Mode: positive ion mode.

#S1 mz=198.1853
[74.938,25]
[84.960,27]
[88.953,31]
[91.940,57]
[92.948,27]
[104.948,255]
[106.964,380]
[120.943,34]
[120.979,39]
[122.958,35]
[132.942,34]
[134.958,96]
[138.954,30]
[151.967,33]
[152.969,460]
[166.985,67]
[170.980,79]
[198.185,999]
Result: Reads as inorganic or metal-containing ion.

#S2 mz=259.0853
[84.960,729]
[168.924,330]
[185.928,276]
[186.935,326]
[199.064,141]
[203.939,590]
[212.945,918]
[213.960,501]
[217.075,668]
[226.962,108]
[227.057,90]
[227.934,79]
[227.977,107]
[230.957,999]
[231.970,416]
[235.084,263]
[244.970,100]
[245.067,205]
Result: Mass differences fit C2H2O to 217.075, C2H4O2 to 199.064.

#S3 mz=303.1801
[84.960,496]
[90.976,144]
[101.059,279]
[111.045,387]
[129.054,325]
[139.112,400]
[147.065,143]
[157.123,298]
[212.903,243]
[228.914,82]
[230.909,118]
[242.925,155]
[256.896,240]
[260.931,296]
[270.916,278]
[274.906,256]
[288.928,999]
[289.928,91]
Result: Ion C15H27O6+, likely [M+H]+ of C15H26O6; structure open.
